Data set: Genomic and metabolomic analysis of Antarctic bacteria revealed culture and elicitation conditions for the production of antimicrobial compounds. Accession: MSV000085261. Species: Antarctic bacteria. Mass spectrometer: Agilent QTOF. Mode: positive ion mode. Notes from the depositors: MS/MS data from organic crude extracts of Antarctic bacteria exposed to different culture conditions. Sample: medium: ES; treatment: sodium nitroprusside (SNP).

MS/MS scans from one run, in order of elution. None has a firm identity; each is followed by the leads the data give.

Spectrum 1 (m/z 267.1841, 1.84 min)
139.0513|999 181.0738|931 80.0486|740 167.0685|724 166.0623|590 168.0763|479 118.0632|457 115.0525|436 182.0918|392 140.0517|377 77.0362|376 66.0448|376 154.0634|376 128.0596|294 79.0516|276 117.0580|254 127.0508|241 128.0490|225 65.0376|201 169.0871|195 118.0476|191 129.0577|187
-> The ion is C18H23N2+. This scan alone may not settle the call. Some main peaks are unassigned, so the spectrum may be mixed.

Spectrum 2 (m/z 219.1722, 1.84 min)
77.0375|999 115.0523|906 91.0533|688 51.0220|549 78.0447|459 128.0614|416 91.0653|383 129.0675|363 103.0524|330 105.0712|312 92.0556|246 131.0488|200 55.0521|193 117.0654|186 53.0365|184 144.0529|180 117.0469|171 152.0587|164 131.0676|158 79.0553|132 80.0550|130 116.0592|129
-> Likely formula C15H22O ([M+H]+, ion C15H23O+). This scan alone may not settle the call. (p = 0.74)

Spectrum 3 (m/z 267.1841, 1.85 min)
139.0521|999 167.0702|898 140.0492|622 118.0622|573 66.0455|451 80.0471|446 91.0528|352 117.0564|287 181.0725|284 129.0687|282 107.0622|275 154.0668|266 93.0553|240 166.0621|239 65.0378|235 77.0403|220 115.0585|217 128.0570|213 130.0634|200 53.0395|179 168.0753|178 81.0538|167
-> The ion is C18H23N2+. This scan alone may not settle the call. Some main peaks are unassigned, so the spectrum may be mixed.
